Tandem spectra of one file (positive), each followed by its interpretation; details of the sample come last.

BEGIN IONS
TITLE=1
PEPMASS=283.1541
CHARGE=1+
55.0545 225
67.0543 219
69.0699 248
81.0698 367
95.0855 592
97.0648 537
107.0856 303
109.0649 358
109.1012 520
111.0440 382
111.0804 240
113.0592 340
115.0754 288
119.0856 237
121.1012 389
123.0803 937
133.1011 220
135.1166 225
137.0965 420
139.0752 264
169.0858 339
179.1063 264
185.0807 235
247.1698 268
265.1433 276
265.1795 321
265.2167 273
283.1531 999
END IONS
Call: C15H23O5+; most likely C15H22O5 as [M+H]+. No structure assigned. Estimated probability 0.76. The spectrum may be mixed. Observed at 1.0 min. CE 32.
Fragment ions: 283.1531: C15H23O5+ (precursor); 265.1433: C15H21O4+ loss of H2O; 185.0807: C9H13O4+ loss of C6H10O; 179.1063: C11H15O2+; 169.0858: C9H13O3+; 139.0752: C8H11O2+; 137.0965: C9H13O+; 135.1166: C10H15+; 133.1011: C10H13+; 119.0856: C9H11+; 115.0754: C6H11O2+; 113.0592: C6H9O2+; 111.0804: C7H11O+; 111.0440: C6H7O2+; 109.1012: C8H13+; 109.0649: C7H9O+; 107.0856: C8H11+; 97.0648: C6H9O+; 95.0855: C7H11+; 81.0698: C6H9+; 69.0699: C5H9+; 67.0543: C5H7+; 55.0545: C4H7+

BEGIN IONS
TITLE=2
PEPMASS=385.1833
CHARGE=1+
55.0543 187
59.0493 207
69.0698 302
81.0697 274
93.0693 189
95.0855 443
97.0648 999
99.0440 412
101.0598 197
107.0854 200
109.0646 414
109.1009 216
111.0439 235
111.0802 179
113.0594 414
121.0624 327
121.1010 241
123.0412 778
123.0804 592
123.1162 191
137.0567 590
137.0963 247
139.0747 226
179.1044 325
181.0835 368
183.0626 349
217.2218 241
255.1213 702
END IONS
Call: Small ions: 137.0963 C9H13O+, 109.1009 C8H13+, 107.0854 C8H11+, 101.0598 C5H9O2+, 95.0855 C7H11+, 93.0693 C7H9+, 81.0697 C6H9+, 69.0698 C5H9+, 59.0493 C3H7O+, 55.0543 C4H7+. Candidate ion formulas, none certain: C17H30NaO8+ (96% of fragment height). The spectrum may be mixed. Observed at 1.0 min. CE 32.

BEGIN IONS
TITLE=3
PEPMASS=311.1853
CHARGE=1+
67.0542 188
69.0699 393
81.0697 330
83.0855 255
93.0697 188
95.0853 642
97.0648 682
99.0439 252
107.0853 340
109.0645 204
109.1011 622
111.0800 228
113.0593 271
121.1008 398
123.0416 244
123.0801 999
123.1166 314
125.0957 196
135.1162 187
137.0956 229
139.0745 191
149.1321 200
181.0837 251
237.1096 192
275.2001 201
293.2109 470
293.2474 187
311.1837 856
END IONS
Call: Best ion formula, uncertain: C17H27O5+. This scan alone may not settle the call. Estimated probability 0.79. The spectrum may be mixed. Observed at 1.0 min. CE 32.
Fragment ions: 311.1837: C17H27O5+ (precursor); 149.1321: C11H17+; 139.0745: C8H11O2+; 137.0956: C9H13O+; 135.1162: C10H15+; 125.0957: C8H13O+; 113.0593: C6H9O2+; 111.0800: C7H11O+; 109.1011: C8H13+; 109.0645: C7H9O+; 107.0853: C8H11+; 99.0439: C5H7O2+; 97.0648: C6H9O+; 95.0853: C7H11+; 93.0697: C7H9+; 83.0855: C6H11+; 81.0697: C6H9+; 69.0699: C5H9+; 67.0542: C5H7+

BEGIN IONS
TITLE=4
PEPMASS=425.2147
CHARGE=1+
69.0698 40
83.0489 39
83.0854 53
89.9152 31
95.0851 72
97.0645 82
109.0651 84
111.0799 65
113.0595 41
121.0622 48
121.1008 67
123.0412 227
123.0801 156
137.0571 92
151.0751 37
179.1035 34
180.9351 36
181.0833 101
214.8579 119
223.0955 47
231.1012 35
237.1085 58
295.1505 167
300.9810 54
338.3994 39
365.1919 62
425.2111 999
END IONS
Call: C20H34NaO8+; most likely C20H34O8 as [M+Na]+. No structure assigned. Estimated probability 0.73. Observed at 1.0 min. CE 32.
Fragment ions: 425.2111: C20H34NaO8+ (precursor); 365.1919: C18H30NaO6+ loss of C2H4O2; 295.1505: C14H24NaO5+; 237.1085: C11H18NaO4+; 231.1012: C14H15O3+; 223.0955: C12H15O4+; 181.0833: C8H14NaO3+; 179.1035: C9H16NaO2+; 151.0751: C9H11O2+; 137.0571: C6H10NaO2+; 123.0412: C5H8NaO2+; 121.0622: C6H10NaO+; 113.0595: C6H9O2+; 111.0799: C7H11O+; 109.0651: C7H9O+; 97.0645: C6H9O+; 95.0851: C7H11+; 83.0854: C6H11+; 83.0489: C5H7O+; 69.0698: C5H9+

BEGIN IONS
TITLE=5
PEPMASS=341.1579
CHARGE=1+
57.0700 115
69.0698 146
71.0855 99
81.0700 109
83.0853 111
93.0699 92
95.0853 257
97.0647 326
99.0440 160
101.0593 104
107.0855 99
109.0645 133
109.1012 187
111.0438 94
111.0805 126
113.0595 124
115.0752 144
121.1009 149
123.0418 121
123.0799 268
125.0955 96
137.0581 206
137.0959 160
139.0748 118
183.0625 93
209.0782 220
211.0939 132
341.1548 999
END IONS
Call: C15H26NaO7+; most likely C15H26O7 as [M+Na]+. No structure assigned. Estimated probability 0.74. The spectrum may be mixed. Observed at 1.0 min. CE 32.
Fragment ions: 341.1548: C15H26NaO7+ (precursor); 211.0939: C9H16NaO4+; 209.0782: C9H14NaO4+; 183.0625: C7H12NaO4+; 139.0748: C8H11O2+; 137.0959: C9H13O+; 125.0955: C8H13O+; 123.0418: C5H8NaO2+; 115.0752: C6H11O2+; 113.0595: C6H9O2+; 111.0805: C7H11O+; 111.0438: C6H7O2+; 109.1012: C8H13+; 109.0645: C7H9O+; 107.0855: C8H11+; 101.0593: C5H9O2+; 99.0440: C5H7O2+; 97.0647: C6H9O+; 95.0853: C7H11+; 93.0699: C7H9+; 83.0853: C6H11+; 81.0700: C6H9+; 71.0855: C5H11+; 69.0698: C5H9+; 57.0700: C4H9+

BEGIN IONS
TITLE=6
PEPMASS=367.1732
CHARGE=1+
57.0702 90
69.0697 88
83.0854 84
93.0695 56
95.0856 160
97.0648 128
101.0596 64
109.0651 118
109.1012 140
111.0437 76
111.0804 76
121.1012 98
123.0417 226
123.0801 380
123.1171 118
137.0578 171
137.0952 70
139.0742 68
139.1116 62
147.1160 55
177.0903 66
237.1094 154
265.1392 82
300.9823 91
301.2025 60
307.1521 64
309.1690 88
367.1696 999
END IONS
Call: C17H28NaO7+; most likely C17H28O7 as [M+Na]+. No structure assigned. Another ion of the same compound would help confirm this. Estimated probability 0.74. The spectrum may be mixed. Observed at 1.0 min. CE 32.
Fragment ions: 367.1696: C17H28NaO7+ (precursor); 309.1690: C17H25O5+ loss of H3NaO2; 307.1521: C15H24NaO5+ loss of C2H4O2; 265.1392: C13H22NaO4+; 237.1094: C11H18NaO4+; 177.0903: C11H13O2+; 147.1160: C11H15+; 139.1116: C9H15O+; 139.0742: C8H11O2+; 137.0952: C9H13O+; 137.0578: C6H10NaO2+; 123.0417: C5H8NaO2+; 111.0804: C7H11O+; 111.0437: C6H7O2+; 109.1012: C8H13+; 109.0651: C7H9O+; 101.0596: C5H9O2+; 97.0648: C6H9O+; 95.0856: C7H11+; 93.0695: C7H9+; 83.0854: C6H11+; 69.0697: C5H9+; 57.0702: C4H9+

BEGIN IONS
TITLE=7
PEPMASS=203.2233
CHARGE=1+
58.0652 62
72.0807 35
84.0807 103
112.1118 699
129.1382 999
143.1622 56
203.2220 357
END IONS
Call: C10H27N4+; most likely C10H26N4 as [M+H]+. No structure assigned. Estimated probability 1.00. Observed at 1.0 min. CE 32.
Candidates for C10H26N4 [M+H]+, with the chance of each: Spermine, NCCCNCCCCNCCCN 30%; other 70%
Fragment ions: 203.2220: C10H27N4+ (precursor); 129.1382: C7H17N2+ loss of C3H10N2; 84.0807: C5H10N+; 58.0652: C3H8N+

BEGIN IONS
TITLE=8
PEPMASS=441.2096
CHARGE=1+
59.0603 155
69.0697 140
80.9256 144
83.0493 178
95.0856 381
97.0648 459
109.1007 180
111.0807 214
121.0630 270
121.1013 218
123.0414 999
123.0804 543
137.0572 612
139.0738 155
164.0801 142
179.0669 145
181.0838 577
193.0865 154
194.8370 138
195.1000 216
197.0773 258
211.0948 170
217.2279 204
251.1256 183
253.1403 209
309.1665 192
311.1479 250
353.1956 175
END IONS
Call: C20H34NaO9+; most likely C20H34O9 as [M+Na]+. No structure assigned. Another ion of the same compound would help confirm this. Estimated probability 0.73. The spectrum may be mixed. Observed at 1.0 min. CE 32.
Fragment ions: 353.1956: C19H29O6+ loss of CH5NaO3; 309.1665: C15H26NaO5+; 253.1403: C12H22NaO4+; 251.1256: C12H20NaO4+; 197.0773: C8H14NaO4+; 193.0865: C11H13O3+; 181.0838: C8H14NaO3+; 179.0669: C8H12NaO3+; 137.0572: C6H10NaO2+; 123.0414: C5H8NaO2+; 121.0630: C6H10NaO+; 111.0807: C7H11O+; 109.1007: C8H13+; 97.0648: C6H9O+; 95.0856: C7H11+; 83.0493: C5H7O+; 69.0697: C5H9+

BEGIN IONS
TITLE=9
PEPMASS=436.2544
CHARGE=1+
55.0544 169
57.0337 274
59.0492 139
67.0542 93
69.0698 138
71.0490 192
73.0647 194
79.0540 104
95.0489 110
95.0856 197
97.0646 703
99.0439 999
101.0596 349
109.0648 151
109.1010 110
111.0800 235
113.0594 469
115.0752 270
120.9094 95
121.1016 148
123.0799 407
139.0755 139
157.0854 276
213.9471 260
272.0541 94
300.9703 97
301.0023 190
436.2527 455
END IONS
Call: C20H38NO9+; most likely C20H34O9 as [M+NH4]+. No structure assigned. Estimated probability 0.77. Observed at 1.0 min. CE 32.
Fragment ions: 436.2527: C20H38NO9+ (precursor); 157.0854: C8H13O3+; 139.0755: C8H11O2+; 115.0752: C6H11O2+; 113.0594: C6H9O2+; 111.0800: C7H11O+; 109.1010: C8H13+; 109.0648: C7H9O+; 101.0596: C5H9O2+; 99.0439: C5H7O2+; 97.0646: C6H9O+; 95.0856: C7H11+; 95.0489: C6H7O+; 79.0540: C6H7+; 73.0647: C4H9O+; 71.0490: C4H7O+; 69.0698: C5H9+; 67.0542: C5H7+; 59.0492: C3H7O+; 57.0337: C3H5O+; 55.0544: C4H7+

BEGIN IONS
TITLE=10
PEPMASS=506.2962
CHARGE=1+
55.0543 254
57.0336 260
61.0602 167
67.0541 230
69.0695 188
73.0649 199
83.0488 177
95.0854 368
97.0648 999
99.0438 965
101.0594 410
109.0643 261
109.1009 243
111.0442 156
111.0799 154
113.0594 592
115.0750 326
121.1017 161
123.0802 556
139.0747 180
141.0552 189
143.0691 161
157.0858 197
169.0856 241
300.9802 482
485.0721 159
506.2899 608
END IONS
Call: Candidate ion formulas, none certain: C24H44NO10+ (94% of fragment height). Assuming C24H44NO10+: assigned ions: 169.0856 C9H13O3+, 157.0858 C8H13O3+, 143.0691 C7H11O3+, 141.0552 C7H9O3+, 139.0747 C8H11O2+, 115.0750 C6H11O2+, 113.0594 C6H9O2+, 111.0799 C7H11O+, 111.0442 C6H7O2+, 109.1009 C8H13+, 109.0643 C7H9O+, 101.0594 C5H9O2+, 99.0438 C5H7O2+, 97.0648 C6H9O+, 95.0854 C7H11+, 83.0488 C5H7O+, 73.0649 C4H9O+, 69.0695 C5H9+, 67.0541 C5H7+, 57.0336 C3H5O+, 55.0543 C4H7+. Observed at 1.1 min. CE 32.

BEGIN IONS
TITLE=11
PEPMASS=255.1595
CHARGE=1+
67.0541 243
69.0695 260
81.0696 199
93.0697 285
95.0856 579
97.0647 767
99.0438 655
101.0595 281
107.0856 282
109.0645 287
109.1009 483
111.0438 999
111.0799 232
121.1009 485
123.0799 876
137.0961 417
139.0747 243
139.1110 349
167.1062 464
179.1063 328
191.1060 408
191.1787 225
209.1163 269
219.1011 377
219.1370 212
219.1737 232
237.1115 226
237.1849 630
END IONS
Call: C14H23O4+; most likely C14H22O4 as [M+H]+. No structure assigned. Estimated probability 0.77. The spectrum may be mixed. Observed at 1.1 min. CE 32.
Fragment ions: 219.1370: C14H19O2+ loss of 2 H2O; 209.1163: C12H17O3+ loss of C2H6O; 191.1060: C12H15O2+ loss of C2H8O2; 179.1063: C11H15O2+ loss of C3H8O2; 167.1062: C10H15O2+ loss of C4H8O2; 139.1110: C9H15O+; 139.0747: C8H11O2+; 137.0961: C9H13O+; 111.0799: C7H11O+; 111.0438: C6H7O2+; 109.1009: C8H13+; 109.0645: C7H9O+; 107.0856: C8H11+; 101.0595: C5H9O2+; 99.0438: C5H7O2+; 97.0647: C6H9O+; 95.0856: C7H11+; 93.0697: C7H9+; 81.0696: C6H9+; 69.0695: C5H9+; 67.0541: C5H7+

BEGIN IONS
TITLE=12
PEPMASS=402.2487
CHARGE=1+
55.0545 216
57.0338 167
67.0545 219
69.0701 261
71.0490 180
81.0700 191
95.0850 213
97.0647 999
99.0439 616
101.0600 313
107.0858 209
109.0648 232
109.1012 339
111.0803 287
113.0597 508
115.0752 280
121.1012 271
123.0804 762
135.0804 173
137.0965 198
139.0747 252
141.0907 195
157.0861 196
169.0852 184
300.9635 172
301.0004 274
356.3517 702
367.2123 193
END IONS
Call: Best ion formula, uncertain: C20H36NO7+. Estimated probability 0.68. Observed at 1.1 min. CE 32.
Fragment ions: 367.2123: C20H31O6+ loss of H2O + NH3; 169.0852: C9H13O3+; 157.0861: C8H13O3+; 141.0907: C8H13O2+; 139.0747: C8H11O2+; 137.0965: C9H13O+; 135.0804: C9H11O+; 115.0752: C6H11O2+; 113.0597: C6H9O2+; 111.0803: C7H11O+; 109.1012: C8H13+; 109.0648: C7H9O+; 107.0858: C8H11+; 101.0600: C5H9O2+; 99.0439: C5H7O2+; 97.0647: C6H9O+; 95.0850: C7H11+; 81.0700: C6H9+; 71.0490: C4H7O+; 69.0701: C5H9+; 67.0545: C5H7+; 57.0338: C3H5O+; 55.0545: C4H7+

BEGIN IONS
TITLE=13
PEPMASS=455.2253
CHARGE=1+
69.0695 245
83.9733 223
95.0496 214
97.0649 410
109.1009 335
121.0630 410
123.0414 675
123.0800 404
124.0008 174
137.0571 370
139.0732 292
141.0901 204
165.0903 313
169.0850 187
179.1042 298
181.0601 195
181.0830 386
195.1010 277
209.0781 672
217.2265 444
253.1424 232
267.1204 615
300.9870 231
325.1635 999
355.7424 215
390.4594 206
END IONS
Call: Small ions: 109.1009 C8H13+, 97.0649 C6H9O+, 95.0496 C6H7O+, 69.0695 C5H9+. Candidate ion formulas, none certain: C21H36NaO9+ (83% of fragment height). The spectrum may be mixed. Observed at 1.1 min. CE 32.

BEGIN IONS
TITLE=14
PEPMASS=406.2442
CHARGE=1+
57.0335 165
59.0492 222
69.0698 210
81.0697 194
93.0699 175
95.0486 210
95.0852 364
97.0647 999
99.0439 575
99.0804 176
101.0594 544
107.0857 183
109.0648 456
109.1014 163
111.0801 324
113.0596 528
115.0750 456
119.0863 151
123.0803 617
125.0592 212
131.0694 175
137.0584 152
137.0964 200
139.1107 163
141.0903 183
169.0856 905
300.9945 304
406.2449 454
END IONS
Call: C19H36NO8+; most likely C19H32O8 as [M+NH4]+. No structure assigned. Estimated probability 0.87. Observed at 1.1 min. CE 32.
Fragment ions: 406.2449: C19H36NO8+ (precursor); 169.0856: C9H13O3+; 141.0903: C8H13O2+; 139.1107: C9H15O+; 137.0964: C9H13O+; 131.0694: C6H11O3+; 125.0592: C7H9O2+; 119.0863: C9H11+; 115.0750: C6H11O2+; 113.0596: C6H9O2+; 111.0801: C7H11O+; 109.1014: C8H13+; 109.0648: C7H9O+; 107.0857: C8H11+; 101.0594: C5H9O2+; 99.0804: C6H11O+; 99.0439: C5H7O2+; 97.0647: C6H9O+; 95.0852: C7H11+; 95.0486: C6H7O+; 93.0699: C7H9+; 81.0697: C6H9+; 69.0698: C5H9+; 59.0492: C3H7O+; 57.0335: C3H5O+

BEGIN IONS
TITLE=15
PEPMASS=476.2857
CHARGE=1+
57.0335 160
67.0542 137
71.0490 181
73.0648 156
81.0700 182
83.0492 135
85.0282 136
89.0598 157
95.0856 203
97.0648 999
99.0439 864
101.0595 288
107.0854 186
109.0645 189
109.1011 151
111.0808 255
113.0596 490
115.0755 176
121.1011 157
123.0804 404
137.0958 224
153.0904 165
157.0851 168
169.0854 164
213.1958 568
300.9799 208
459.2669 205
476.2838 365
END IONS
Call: Best ion formula, uncertain: C23H42NO9+. Estimated probability 0.55. Observed at 1.1 min. CE 32.
Fragment ions: 476.2838: C23H42NO9+ (precursor); 169.0854: C9H13O3+; 157.0851: C8H13O3+; 153.0904: C9H13O2+; 137.0958: C9H13O+; 115.0755: C6H11O2+; 113.0596: C6H9O2+; 111.0808: C7H11O+; 109.1011: C8H13+; 109.0645: C7H9O+; 107.0854: C8H11+; 101.0595: C5H9O2+; 99.0439: C5H7O2+; 97.0648: C6H9O+; 95.0856: C7H11+; 89.0598: C4H9O2+; 85.0282: C4H5O2+; 83.0492: C5H7O+; 81.0700: C6H9+; 73.0648: C4H9O+; 71.0490: C4H7O+; 67.0542: C5H7+; 57.0335: C3H5O+

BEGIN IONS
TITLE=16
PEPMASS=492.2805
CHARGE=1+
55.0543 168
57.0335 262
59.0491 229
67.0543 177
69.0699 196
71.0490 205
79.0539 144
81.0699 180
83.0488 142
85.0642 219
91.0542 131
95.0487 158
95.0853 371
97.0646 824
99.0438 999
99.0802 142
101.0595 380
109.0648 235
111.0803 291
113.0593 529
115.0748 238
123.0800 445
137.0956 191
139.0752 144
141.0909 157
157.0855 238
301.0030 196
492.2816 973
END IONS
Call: Best ion formula, uncertain: C23H42NO10+. This scan alone may not settle the call. Estimated probability 0.76. Observed at 1.1 min. CE 32.
Fragment ions: 492.2816: C23H42NO10+ (precursor); 157.0855: C8H13O3+; 141.0909: C8H13O2+; 139.0752: C8H11O2+; 137.0956: C9H13O+; 115.0748: C6H11O2+; 113.0593: C6H9O2+; 111.0803: C7H11O+; 109.0648: C7H9O+; 101.0595: C5H9O2+; 99.0802: C6H11O+; 99.0438: C5H7O2+; 97.0646: C6H9O+; 95.0853: C7H11+; 95.0487: C6H7O+; 91.0542: C7H7+; 85.0642: C5H9O+; 83.0488: C5H7O+; 81.0699: C6H9+; 79.0539: C6H7+; 71.0490: C4H7O+; 69.0699: C5H9+; 67.0543: C5H7+; 59.0491: C3H7O+; 57.0335: C3H5O+; 55.0543: C4H7+

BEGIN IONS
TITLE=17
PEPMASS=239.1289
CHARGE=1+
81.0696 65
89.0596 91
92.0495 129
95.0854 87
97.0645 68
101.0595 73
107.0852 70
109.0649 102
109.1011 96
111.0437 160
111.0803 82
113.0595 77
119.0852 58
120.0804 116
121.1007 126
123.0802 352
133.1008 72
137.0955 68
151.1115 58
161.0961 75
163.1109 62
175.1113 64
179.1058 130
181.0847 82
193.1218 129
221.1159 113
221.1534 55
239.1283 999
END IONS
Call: Losses from the precursor: CH2O2 + H2O to 175.1113, C5H8O4 to 107.0852. Candidate ion formulas, none certain: C13H19O4+ (89% of fragment height). Top candidate: [M+H]+ of C13H18O4. Assuming C13H19O4+: assigned ions: 221.1159 C13H17O3+, 193.1218 C12H17O2+, 181.0847 C10H13O3+, 179.1058 C11H15O2+, 175.1113 C12H15O+, 163.1109 C11H15O+, 161.0961 C11H13O+, 151.1115 C10H15O+, 137.0955 C9H13O+, 133.1008 C10H13+, 119.0852 C9H11+, 113.0595 C6H9O2+, 111.0803 C7H11O+, 111.0437 C6H7O2+, 109.1011 C8H13+, 109.0649 C7H9O+, 107.0852 C8H11+, 101.0595 C5H9O2+, 97.0645 C6H9O+, 95.0854 C7H11+, 89.0596 C4H9O2+, 81.0696 C6H9+. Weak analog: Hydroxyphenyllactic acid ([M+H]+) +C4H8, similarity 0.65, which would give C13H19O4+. Observed at 1.1 min. CE 32.

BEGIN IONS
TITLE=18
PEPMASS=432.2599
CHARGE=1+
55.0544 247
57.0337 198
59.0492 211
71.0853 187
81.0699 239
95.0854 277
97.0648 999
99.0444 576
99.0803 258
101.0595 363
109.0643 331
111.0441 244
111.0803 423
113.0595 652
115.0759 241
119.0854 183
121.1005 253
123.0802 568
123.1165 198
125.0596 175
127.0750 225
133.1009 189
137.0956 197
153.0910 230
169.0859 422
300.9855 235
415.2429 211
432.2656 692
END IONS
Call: Candidate ion formulas, none certain: C21H38NO8+ (92% of fragment height). Assuming C21H38NO8+: assigned ions: 169.0859 C9H13O3+, 153.0910 C9H13O2+, 137.0956 C9H13O+, 133.1009 C10H13+, 127.0750 C7H11O2+, 125.0596 C7H9O2+, 119.0854 C9H11+, 115.0759 C6H11O2+, 113.0595 C6H9O2+, 111.0803 C7H11O+, 111.0441 C6H7O2+, 109.0643 C7H9O+, 101.0595 C5H9O2+, 99.0803 C6H11O+, 99.0444 C5H7O2+, 97.0648 C6H9O+, 95.0854 C7H11+, 81.0699 C6H9+, 71.0853 C5H11+, 59.0492 C3H7O+, 57.0337 C3H5O+, 55.0544 C4H7+. Observed at 1.1 min. CE 32.

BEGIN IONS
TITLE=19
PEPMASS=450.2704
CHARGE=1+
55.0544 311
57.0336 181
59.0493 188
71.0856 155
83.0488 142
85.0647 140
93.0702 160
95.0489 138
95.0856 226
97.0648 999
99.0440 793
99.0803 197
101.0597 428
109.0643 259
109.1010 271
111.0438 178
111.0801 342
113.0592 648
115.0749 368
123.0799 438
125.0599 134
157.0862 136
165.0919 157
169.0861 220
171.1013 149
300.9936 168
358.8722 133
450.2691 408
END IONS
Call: C21H40NO9+; most likely C21H36O9 as [M+NH4]+. No structure assigned. This scan alone may not settle the call. Estimated probability 0.91. Observed at 1.1 min. CE 32.
Fragment ions: 450.2691: C21H40NO9+ (precursor); 171.1013: C9H15O3+; 169.0861: C9H13O3+; 157.0862: C8H13O3+; 125.0599: C7H9O2+; 115.0749: C6H11O2+; 113.0592: C6H9O2+; 111.0801: C7H11O+; 111.0438: C6H7O2+; 109.1010: C8H13+; 109.0643: C7H9O+; 101.0597: C5H9O2+; 99.0803: C6H11O+; 99.0440: C5H7O2+; 97.0648: C6H9O+; 95.0856: C7H11+; 95.0489: C6H7O+; 93.0702: C7H9+; 85.0647: C5H9O+; 83.0488: C5H7O+; 71.0856: C5H11+; 59.0493: C3H7O+; 57.0336: C3H5O+; 55.0544: C4H7+

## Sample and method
Organism or sample type: Mus musculus
MS platform: Thermo Q Exactive HF hybrid Orbitrap
Medium: standard chow diet
Material: liver
Data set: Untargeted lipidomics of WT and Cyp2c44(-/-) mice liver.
